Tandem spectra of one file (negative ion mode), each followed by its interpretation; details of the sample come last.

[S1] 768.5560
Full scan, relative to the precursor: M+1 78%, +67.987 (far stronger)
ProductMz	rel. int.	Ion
279.2328	1000	C18H31O2-
281.2484	417	C18H33O2-
302.8348	190
703.7442	81
703.6736	55
317.2296	52
311.2993	47
703.5858	46
561.3500	44
729.1393	43
610.7852	43
649.6080	43
432.3682	41	C24H50NO5-
328.0872	40
Annotation: Probably PE 38:3, C43H80NO8P, as [M-H]-. This scan alone may not settle the call. Elutes at 11.7 min. Energy setting: 30.

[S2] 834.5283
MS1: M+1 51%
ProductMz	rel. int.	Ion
283.2633	1000	C18H35O2-
212.9467	530
152.9950	461	C3H6O5P-
212.9343	336
302.8307	285
78.9579	212
419.2557	181	C21H40O6P-
457.7101	164
327.2330	159	C22H31O2-
296.2970	157
59.0055	137
Annotation: Ion C46H77NO10P-, likely [M-H]- of C46H78NO10P; structure open. Class: Glycerophospholipids. Elutes at 11.7 min. Energy setting: 30.

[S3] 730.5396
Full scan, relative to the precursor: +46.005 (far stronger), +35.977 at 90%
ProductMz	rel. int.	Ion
281.2483	1000	C18H33O2-
241.2169	897	C15H29O2-
302.8319	814
255.2334	469	C16H31O2-
267.2329	312	C17H31O2-
224.9286	193
62.0882	184
222.1071	172
160.0413	166
76.9695	165
98.9729	158
432.2280	156	C21H37O7P-•
106.8730	149
68.9692	146
Annotation: Ion C40H77NO8P-, likely [M-H]- of C40H78NO8P; structure open. Elutes at 11.7 min. Energy setting: 30.
Ranked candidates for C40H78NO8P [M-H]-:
  PE-NMe(16:0/18:1(9Z)), CCCCCCCCC=CCCCCCCCC(=O)OC(COC(=O)CCCCCCCCCCCCCCC)COP(=O)(O)OCCNC (7%)
  PE-NMe2(15:0/18:1(11Z)), CCCCCCC=CCCCCCCCCCC(=O)OC(COC(=O)CCCCCCCCCCCCCC)COP(=O)(O)OCCN(C)C (3%)
  none of these (90%)

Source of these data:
Acquired on: Thermo Q Exactive HF-X Orbitrap
Study design: Hep3B liver cells expressing wild type or I148M mutant PNPLA3 were grown with or without oleic acid to study effects on the cellular lipidome. The design crosses genotype with oleic acid supplementation, with three biological replicates and technical injections each.
Run details: run type: pooled QC; method: data-dependent MS2, negative mode; chromatography: Reversed phase; Thermo Accucore C30 (150 x 2.1mm,2.6um); material: Hep3B Cells
Dataset: Hep3B PNPLA3 wild type and PNPLA3(I148M) lipidomics
